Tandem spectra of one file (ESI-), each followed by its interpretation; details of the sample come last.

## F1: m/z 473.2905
(57.0342,3) <C3H5O->
(59.0135,3) <C2H3O2->
(85.0294,9) <C4H5O2->
(95.0502,1) <C6H7O->
(109.0660,8) <C7H9O->
(111.0452,1) <C6H7O2->
(111.0816,1) <C7H11O->
(113.0609,6) <C6H9O2->
(127.0766,1) <C7H11O2->
(137.0609,4) <C8H9O2->
(155.0715,18) <C8H11O3->
(210.0376,1)
(341.2480,1) <C23H33O2->
(393.2810,1) <C27H37O2- (CH4O4 lost)>
(411.2906,2) <C27H39O3- (CH2O3 lost)>
(429.3026,3) <C27H41O4- (CO2 lost)>
(473.2908,100) <C28H41O6- (precursor)>
[M-H]- of C28H42O6; best candidate, uncertain: Ambruticin, CCC1OC(C(C)=CC(C)C=CC2C(C)C2C=CC2OC(CC(=O)O)CC(O)C2O)CC=C1C. Class: Organooxygen compounds.
Candidates for C28H42O6 [M-H]-, with the chance of each: Ambruticin, CCC1OC(C(C)=CC(C)C=CC2C(C)C2C=CC2OC(CC(=O)O)CC(O)C2O)CC=C1C: 56%; none of these: 44%

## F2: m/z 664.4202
(351.2543,26) <C21H35O4->
(352.2577,6)
(355.2493,2) <C20H35O5->
(457.2964,15) <C24H44NO5P-•>
(458.2996,4)
(461.2912,2)
(491.3380,7)
(492.3411,2)
(664.4203,100) <C33H63NO10P- (precursor)>
A weak lead: PC 25:1;O2, C33H64NO10P, [M-H]-. This scan alone may not settle the call.

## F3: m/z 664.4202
(125.0973,29) <C8H13O->
(187.0977,2) <C9H15O4->
(201.1134,25) <C10H17O4->
(255.2333,28) <C16H31O2->
(480.3100,2) <C23H47NO7P->
(605.3466,8) <C30H54O10P- (C3H9N lost)>
(664.4213,100) <C33H63NO10P- (precursor)>
A weak lead: PC 25:1;O2, C33H64NO10P, [M-H]-.

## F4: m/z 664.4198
(78.9589,40) <O3P->
(125.0971,100) <C8H13O->
(201.1131,92) <C10H17O4->
(255.2329,76) <C16H31O2->
(664.4184,44) <C33H63NO10P- (precursor)>
A weak lead: PC 25:1;O2, C33H64NO10P, [M-H]-.

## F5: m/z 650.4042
(457.2964,100) <C24H44NO5P-•>
(458.2996,27)
(461.2912,12)
(491.3380,45) <C29H47O6->
(492.3411,15)
(650.4042,34) <C32H61NO10P- (precursor)>
A weak lead: PE 27:1;O2, C32H62NO10P, [M-H]-. This scan alone may not settle the call.

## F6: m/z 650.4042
(78.9589,4) <O3P->
(125.0971,28) <C8H13O->
(168.0429,4) <C4H11NO4P->
(187.0975,35) <C9H15O4->
(255.2331,13) <C16H31O2->
(394.1638,5) <C16H29NO8P->
(650.4047,100) <C32H61NO10P- (precursor)>
A weak lead: PE 27:1;O2, C32H62NO10P, [M-H]-.

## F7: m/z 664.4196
(78.9589,5) <O3P->
(97.0659,3) <C6H9O->
(125.0971,61) <C8H13O->
(168.0429,3) <C4H11NO4P->
(201.1131,62) <C10H17O4->
(255.2329,59) <C16H31O2->
(480.3093,5) <C23H47NO7P->
(605.3463,10) <C30H54O10P- (C3H9N lost)>
(664.4204,100) <C33H63NO10P- (precursor)>
A weak lead: PC 25:1;O2, C33H64NO10P, [M-H]-.

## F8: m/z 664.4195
(97.0657,1) <C6H9O->
(125.0971,31) <C8H13O->
(168.0431,2) <C4H11NO4P->
(187.0977,2) <C9H15O4->
(201.1133,27) <C10H17O4->
(224.0693,1) <C7H15NO5P->
(255.2330,31) <C16H31O2->
(480.3095,2) <C23H47NO7P->
(605.3466,8) <C30H54O10P- (C3H9N lost)>
(664.4205,100) <C33H63NO10P- (precursor)>
A weak lead: PC 25:1;O2, C33H64NO10P, [M-H]-.

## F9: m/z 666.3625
(78.9590,81) <O3P->
(152.9959,13) <C3H6O5P->
(187.0976,8) <C9H15O4->
(255.2330,27) <C16H31O2->
(579.3306,48) <C28H52O10P- (C3H5NO2 lost)>
(666.3624,100) <C31H57NO12P- (precursor)>
Likely the lipid PS 25:1;O2 (C31H58NO12P, [M-H]-).

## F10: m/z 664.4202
(125.0973,34) <C8H13O->
(168.0433,2) <C4H11NO4P->
(169.0872,1) <C9H13O3->
(187.0977,2) <C9H15O4->
(201.1135,28) <C10H17O4->
(255.2333,33) <C16H31O2->
(480.3103,2) <C23H47NO7P->
(605.3471,8) <C30H54O10P- (C3H9N lost)>
(664.4213,100) <C33H63NO10P- (precursor)>
A weak lead: PC 25:1;O2, C33H64NO10P, [M-H]-.

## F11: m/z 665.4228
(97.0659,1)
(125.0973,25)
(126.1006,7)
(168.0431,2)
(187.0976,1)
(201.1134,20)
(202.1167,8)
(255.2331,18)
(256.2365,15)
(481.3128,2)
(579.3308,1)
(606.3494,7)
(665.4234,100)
A weak lead: PC 25:1;O2, C33H64NO10P, [M-H]-. The selected precursor is its M+1 isotope peak.

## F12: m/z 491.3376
(457.2961,100) <C28H41O5- (CH6O lost)>
(458.2993,30)
(461.2907,15) <C27H41O6- (C2H6 lost)>
(491.3377,62) <C29H47O6- (precursor)>
Ion formula probably C29H47O6-.

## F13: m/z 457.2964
(339.2698,6) <C24H35O->
(367.3017,9) <C26H39O- (C2H2O4 lost)>
(395.2974,6)
(413.3088,8)
(457.2979,100) <C28H41O5- (precursor)>
Likely formula C28H42O5 ([M-H]-, ion C28H41O5-).

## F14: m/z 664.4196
(125.0972,30) <C8H13O->
(201.1132,26) <C10H17O4->
(255.2330,29) <C16H31O2->
(605.3467,8) <C30H54O10P- (C3H9N lost)>
(664.4211,100) <C33H63NO10P- (precursor)>
A weak lead: PC 25:1;O2, C33H64NO10P, [M-H]-.

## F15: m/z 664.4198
(97.0660,15) <C6H9O->
(122.9854,5) <C2H4O4P->
(123.0817,9) <C8H11O->
(125.0973,100) <C8H13O->
(168.0430,4) <C4H11NO4P->
(201.1133,56) <C10H17O4->
(255.2331,67) <C16H31O2->
(480.3093,7) <C23H47NO7P->
(605.3461,17) <C30H54O10P- (C3H9N lost)>
(664.4200,87) <C33H63NO10P- (precursor)>
A weak lead: PC 25:1;O2, C33H64NO10P, [M-H]-.
